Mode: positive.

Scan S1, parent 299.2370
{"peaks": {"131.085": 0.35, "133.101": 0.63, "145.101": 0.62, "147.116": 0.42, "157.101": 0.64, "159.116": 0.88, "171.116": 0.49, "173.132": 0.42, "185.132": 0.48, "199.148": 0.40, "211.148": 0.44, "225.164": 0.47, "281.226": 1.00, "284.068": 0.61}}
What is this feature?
Ion formula C21H31O+; adduct and structure open. Likely class: Steroids and steroid derivatives. Confidence 1.00. Elutes at 10.6 min.
Assigned peaks: 131.085 C10H11+ | 133.101 C10H13+ | 145.101 C11H13+ | 147.116 C11H15+ | 157.101 C12H13+ | 159.116 C12H15+ | 171.116 C13H15+ | 173.132 C13H17+ | 185.132 C14H17+ | 199.148 C15H19+ | 211.148 C16H19+ (C5H12O lost) | 225.164 C17H21+ (C4H10O lost)

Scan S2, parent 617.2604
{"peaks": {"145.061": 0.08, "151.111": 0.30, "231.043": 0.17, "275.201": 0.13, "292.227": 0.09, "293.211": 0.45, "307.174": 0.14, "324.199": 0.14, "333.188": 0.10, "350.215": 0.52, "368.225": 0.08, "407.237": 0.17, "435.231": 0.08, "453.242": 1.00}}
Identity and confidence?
By mass alone: 151.111 C10H15O+. No formula scored well. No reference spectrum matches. Elutes at 10.8 min.

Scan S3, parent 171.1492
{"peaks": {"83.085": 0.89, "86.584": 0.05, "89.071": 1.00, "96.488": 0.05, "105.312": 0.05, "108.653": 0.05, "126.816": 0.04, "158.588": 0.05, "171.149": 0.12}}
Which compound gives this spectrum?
C9H19N2O+; most likely C9H18N2O as [M+H]+. No structure assigned. This scan alone may not settle the call. Confidence 0.89. Elutes at 10.9 min.
Assigned peaks: 83.085 C6H11+ (C3H8N2O lost) | 89.071 C3H9N2O+ (C6H10 lost) | 171.149 precursor

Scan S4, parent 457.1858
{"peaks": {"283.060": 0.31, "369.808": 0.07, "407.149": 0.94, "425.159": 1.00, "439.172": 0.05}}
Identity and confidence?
Ion formula C25H29O8+; adduct and structure open. Elutes at 11.3 min.

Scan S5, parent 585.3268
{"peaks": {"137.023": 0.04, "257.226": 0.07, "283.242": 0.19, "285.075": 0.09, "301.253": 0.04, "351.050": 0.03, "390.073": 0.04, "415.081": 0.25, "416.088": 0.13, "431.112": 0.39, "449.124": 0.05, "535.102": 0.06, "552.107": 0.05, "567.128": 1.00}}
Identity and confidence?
Ion formula C30H49O11+; adduct and structure open. This scan alone may not settle the call. Much of the strong signal is not assigned to this ion. Elutes at 11.7 min.

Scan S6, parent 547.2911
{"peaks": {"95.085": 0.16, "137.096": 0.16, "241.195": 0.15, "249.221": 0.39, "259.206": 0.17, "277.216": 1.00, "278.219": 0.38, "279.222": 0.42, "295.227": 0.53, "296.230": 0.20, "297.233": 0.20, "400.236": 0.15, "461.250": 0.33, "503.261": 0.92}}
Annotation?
By mass alone: 137.096 C9H13O+, 95.085 C7H11+. No formula scored well. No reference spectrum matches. Elutes at 11.9 min.

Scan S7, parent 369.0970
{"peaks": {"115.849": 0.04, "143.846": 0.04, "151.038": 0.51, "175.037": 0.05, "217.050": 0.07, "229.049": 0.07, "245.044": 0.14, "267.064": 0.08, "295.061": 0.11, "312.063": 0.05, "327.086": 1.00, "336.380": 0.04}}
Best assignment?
Ion formula C20H17O7+; adduct and structure open. Elutes at 12.6 min.

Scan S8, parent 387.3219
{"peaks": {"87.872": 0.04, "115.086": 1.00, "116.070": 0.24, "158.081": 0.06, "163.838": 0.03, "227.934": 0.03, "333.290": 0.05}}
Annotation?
[M+H]+ of C21H42N2O4; a weak lead is 3-hydroxyhexadecanoyl ornithine, CCCCCCCCCCCCCC(O)CC(=O)NC(CCCN)C(=O)O or something close to it. Confidence 0.60. Elutes at 12.9 min.
Assigned peaks: 115.086 C5H11N2O+ | 116.070 C5H10NO2+ | 158.081 C7H12NO3+ | 333.290 C21H37N2O+ (3 H2O lost)
Ranked candidates for C21H42N2O4 [M+H]+: 3-hydroxyhexadecanoyl ornithine, CCCCCCCCCCCCCC(O)CC(=O)NC(CCCN)C(=O)O, p=0.60 | not listed, p=0.40

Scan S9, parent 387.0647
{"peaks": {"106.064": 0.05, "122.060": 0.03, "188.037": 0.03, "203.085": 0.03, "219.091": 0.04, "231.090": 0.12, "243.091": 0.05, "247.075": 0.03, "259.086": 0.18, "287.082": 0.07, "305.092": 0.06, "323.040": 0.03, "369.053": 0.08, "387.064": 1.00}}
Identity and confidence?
C18H15N2O6S+; most likely C18H14N2O6S as [M+H]+. No structure assigned. Likely class: Naphthalenes. Confidence 0.71. Elutes at 13.0 min.
Assigned peaks: 106.064 C7H8N+ | 122.060 C7H8NO+ | 219.091 C15H11N2+ | 231.090 C16H11N2+ | 243.091 C17H11N2+ | 247.075 C17H11O2+ | 259.086 C17H11N2O+ | 287.082 C18H11N2O2+ (H4O4S lost) | 305.092 C18H13N2O3+ (H2O3S lost) | 369.053 C18H13N2O5S+ (H2O lost) | 387.064 precursor
Ranked candidates for C18H14N2O6S [M+H]+: Cc1ccc(N=Nc2c(O)c(C(=O)O)cc3ccccc23)c(S(=O)(=O)O)c1, p=0.30 | Cc1ccc(N=Nc2c(O)c(C(=O)O)cc3ccccc23)cc1S(=O)(=O)O, p=0.09 | not listed, p=0.61

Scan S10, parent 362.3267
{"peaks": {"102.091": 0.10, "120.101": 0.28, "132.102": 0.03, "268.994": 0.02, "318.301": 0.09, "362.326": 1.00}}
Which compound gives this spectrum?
C20H44NO4+; most likely C20H44NO4 as [M]+. No structure assigned. Confidence 0.89. Elutes at 13.0 min.
Assigned peaks: 102.091 C5H12NO+ | 120.101 C5H14NO2+ | 132.102 C6H14NO2+ | 362.326 precursor
Ranked candidates for C20H44NO4 [M]+: CCCCCCCCCCCCOCC(O)C[N+](C)(CCO)CCO, p=0.19 | not listed, p=0.81

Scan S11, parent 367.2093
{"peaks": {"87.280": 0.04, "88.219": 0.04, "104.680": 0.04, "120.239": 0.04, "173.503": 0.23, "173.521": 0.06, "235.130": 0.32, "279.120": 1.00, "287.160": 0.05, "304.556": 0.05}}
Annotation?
Best ion formula, uncertain: C18H32NaO6+. Confidence 0.81. Elutes at 13.4 min.
Assigned peaks: 235.130 C12H20NaO3+ | 279.120 C13H20NaO5+ (C5H12O lost)

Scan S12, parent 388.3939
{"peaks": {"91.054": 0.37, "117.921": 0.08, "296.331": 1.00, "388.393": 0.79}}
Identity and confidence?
[M]+ of C27H50N; a weak lead is N-Benzyldimethylstearyl ammonium, CCCCCCCCCCCCCCCCCC[N+](C)(C)Cc1ccccc1 or something close to it. Elutes at 15.5 min.

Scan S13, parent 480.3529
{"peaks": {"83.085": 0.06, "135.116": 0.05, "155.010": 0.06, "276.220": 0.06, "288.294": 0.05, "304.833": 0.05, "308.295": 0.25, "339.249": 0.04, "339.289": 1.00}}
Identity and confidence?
Ranked ion formulas (unconfirmed): C24H50NO8+ (score 0.51, explains 48%). Top candidate: [M+NH4]+ of C24H46O8. Assuming C24H50NO8+: main product ions: 339.289 C21H39O3+, 135.116 C10H15+, 83.085 C6H11+. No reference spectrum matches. Elutes at 15.9 min.

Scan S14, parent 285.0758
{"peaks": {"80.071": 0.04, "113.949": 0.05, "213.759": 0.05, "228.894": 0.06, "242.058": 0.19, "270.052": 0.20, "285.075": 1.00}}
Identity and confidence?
[M+H]+ of C16H12O5; a weak lead is Acacetin, COc1ccc(-c2cc(=O)c3c(O)cc(O)cc3o2)cc1 or something close to it. Confidence 0.52. Elutes at 17.7 min.
Assigned peaks: 242.058 C14H10O4+• | 270.052 C15H10O5+• | 285.075 precursor
Ranked candidates for C16H12O5 [M+H]+: Acacetin, COc1ccc(-c2cc(=O)c3c(O)cc(O)cc3o2)cc1, p=0.20 | Genkwanin, COc1cc(O)c2c(=O)cc(-c3ccc(O)cc3)oc2c1, p=0.08 | not listed, p=0.72

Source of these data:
Species: Sorghum bicolor
Acquired on: Orbitrap Fusion
Study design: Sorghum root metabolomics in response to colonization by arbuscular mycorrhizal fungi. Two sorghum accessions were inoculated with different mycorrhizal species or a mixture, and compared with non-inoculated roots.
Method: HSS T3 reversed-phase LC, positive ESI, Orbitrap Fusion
Material: root
Strain: accession PI29
Title: Sorghum Root Metabolomics
Tags: Sorghum, root, plant
Repository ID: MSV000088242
